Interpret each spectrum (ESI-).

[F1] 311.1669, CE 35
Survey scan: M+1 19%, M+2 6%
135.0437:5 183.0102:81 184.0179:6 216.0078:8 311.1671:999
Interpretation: The ion is C17H27O3S-. This scan alone may not settle the call. Elutes at 1.9 min.

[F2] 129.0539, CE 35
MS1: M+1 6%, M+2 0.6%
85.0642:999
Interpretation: C6H9O3-; most likely C6H10O3 as [M-H]-. No structure assigned. Elutes at 2.0 min.

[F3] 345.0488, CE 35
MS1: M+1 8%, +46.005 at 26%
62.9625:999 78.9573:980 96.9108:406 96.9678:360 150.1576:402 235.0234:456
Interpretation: Reads as inorganic or metal-containing ion. Elutes at 2.0 min.

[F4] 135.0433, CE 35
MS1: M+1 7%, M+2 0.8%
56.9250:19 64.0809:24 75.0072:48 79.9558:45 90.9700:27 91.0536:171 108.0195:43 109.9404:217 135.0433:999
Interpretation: Losses from the precursor: CO2 to 91.0536. Small ions: 108.0195 C4H2N3O-. No confident formula. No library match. Elutes at 2.0 min.

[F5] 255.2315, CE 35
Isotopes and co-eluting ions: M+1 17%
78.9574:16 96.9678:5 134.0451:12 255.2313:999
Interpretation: The ion is C16H31O2-. Elutes at 2.1 min.

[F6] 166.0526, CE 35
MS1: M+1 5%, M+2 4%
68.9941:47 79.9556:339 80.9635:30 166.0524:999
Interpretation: Reads as inorganic or metal-containing ion. This scan alone may not settle the call. Elutes at 2.1 min.

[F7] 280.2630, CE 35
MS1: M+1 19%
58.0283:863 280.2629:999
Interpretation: The ion is C18H34NO-. Elutes at 2.2 min.

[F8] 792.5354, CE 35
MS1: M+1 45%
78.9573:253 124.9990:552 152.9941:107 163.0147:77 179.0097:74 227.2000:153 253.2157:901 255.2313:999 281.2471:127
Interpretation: Tentatively CCCCCCCCCCCCCCCC(=O)OCC(COP(=O)(O)OCCNC(=O)OCCOC)OC(=O)CCCCCCCCCCCCCCC or a related isomer (C41H80NO11P, [M-H]-). Elutes at 2.3 min.
Peak assignments: m/z 227.2000 C14H27O2-; m/z 253.2157 C16H29O2-; m/z 255.2313 C16H31O2-; m/z 281.2471 C18H33O2-
Chance of each structure for C41H80NO11P [M-H]-: CCCCCCCCCCCCCCCC(=O)OCC(COP(=O)(O)OCCNC(=O)OCCOC)OC(=O)CCCCCCCCCCCCCCC: 0.51; something else: 0.49

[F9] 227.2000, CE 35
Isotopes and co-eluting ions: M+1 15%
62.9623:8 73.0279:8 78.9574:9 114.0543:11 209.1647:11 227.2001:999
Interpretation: Best ion formula, uncertain: C14H27O2-. This scan alone may not settle the call. Elutes at 2.3 min.

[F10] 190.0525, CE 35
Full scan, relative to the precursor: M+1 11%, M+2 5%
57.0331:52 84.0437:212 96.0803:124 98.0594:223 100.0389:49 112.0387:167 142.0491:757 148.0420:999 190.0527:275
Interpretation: Best ion formula, uncertain: C7H12NO3S-. This ion alone may not settle the call. Some main peaks are unassigned, so the spectrum may be mixed. Elutes at 2.3 min.

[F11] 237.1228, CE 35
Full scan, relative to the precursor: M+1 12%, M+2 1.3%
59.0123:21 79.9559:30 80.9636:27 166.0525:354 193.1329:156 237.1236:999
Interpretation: Best ion formula, uncertain: C12H17N2O3-. This scan alone may not settle the call. Elutes at 2.4 min.

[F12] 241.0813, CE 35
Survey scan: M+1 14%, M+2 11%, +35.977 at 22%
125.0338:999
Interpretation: Likely Thymidine, Cc1cn(C2CC(O)C(CO)O2)c(=O)[nH]c1=O (C10H14N2O5, [M-H]-). Elutes at 2.4 min.

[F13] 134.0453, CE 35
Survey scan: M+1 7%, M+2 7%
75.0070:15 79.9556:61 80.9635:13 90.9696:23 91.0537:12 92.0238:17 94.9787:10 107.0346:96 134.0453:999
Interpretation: The ion is C4H8NO4-. This scan alone may not settle the call. Elutes at 2.5 min.

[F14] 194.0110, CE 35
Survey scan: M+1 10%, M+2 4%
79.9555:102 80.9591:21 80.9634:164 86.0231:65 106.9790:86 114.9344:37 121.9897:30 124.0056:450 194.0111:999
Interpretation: C5H8NO5S-; most likely C5H9NO5S as [M-H]-. No structure assigned. Elutes at 2.5 min.

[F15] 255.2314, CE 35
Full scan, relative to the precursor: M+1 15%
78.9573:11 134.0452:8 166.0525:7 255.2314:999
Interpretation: The ion is C16H31O2-. Elutes at 2.5 min.

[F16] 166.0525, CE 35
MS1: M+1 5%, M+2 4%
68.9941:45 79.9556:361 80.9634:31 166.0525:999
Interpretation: Reads as inorganic or metal-containing ion. This scan alone may not settle the call. Elutes at 2.5 min.

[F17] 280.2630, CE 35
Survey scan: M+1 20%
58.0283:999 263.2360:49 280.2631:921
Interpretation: The ion is C18H34NO-. Some main peaks are unassigned, so the spectrum may be mixed. Elutes at 2.7 min.

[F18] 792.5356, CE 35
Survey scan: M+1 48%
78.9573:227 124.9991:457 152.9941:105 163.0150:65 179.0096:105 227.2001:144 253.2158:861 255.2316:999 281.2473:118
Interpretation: Tentatively CCCCCCCCCCCCCCCC(=O)OCC(COP(=O)(O)OCCNC(=O)OCCOC)OC(=O)CCCCCCCCCCCCCCC or a related isomer (C41H80NO11P, [M-H]-). Elutes at 2.7 min.
Peak assignments: m/z 227.2001 C14H27O2-; m/z 253.2158 C16H29O2-; m/z 255.2316 C16H31O2-; m/z 281.2473 C18H33O2-
Chance of each structure for C41H80NO11P [M-H]-: CCCCCCCCCCCCCCCC(=O)OCC(COP(=O)(O)OCCNC(=O)OCCOC)OC(=O)CCCCCCCCCCCCCCC: 0.51; something else: 0.49

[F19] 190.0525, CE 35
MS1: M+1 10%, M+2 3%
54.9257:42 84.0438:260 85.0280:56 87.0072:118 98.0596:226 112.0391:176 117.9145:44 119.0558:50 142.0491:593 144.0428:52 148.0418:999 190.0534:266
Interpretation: Best ion formula, uncertain: C7H12NO3S-. This ion alone may not settle the call. Some main peaks are unassigned, so the spectrum may be mixed. Elutes at 2.7 min.

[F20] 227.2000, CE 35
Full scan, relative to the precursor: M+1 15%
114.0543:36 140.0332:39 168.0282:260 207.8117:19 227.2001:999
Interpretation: Best ion formula, uncertain: C14H27O2-. Elutes at 2.7 min.

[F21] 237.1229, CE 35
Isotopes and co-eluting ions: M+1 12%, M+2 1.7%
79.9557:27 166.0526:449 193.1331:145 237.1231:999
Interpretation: Best ion formula, uncertain: C12H17N2O3-. This scan alone may not settle the call. Elutes at 2.8 min.

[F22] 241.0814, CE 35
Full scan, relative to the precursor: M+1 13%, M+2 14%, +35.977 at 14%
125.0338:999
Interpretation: C10H13N2O5-; most likely C10H14N2O5 as [M-H]-. No structure assigned. Elutes at 2.8 min.

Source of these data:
Organism: Mus musculus
Instrument: Thermo Q Exactive Orbitrap
Study design: Atlas of mouse fetal tissue metabolism from mid to late gestation in normal and diabetic (Akita) pregnancy, using 13C-glucose infusion of dams. Fetal brain and heart and maternal serum were compared across embryonic days and maternal genotype.
Treatment: 13C-glucose infusion of dam for 3 hours
Time: embryonic day 15
Genotype: wild type dam
Material: fetal brain
Health: normal pregnancy (euglycemic)
Project: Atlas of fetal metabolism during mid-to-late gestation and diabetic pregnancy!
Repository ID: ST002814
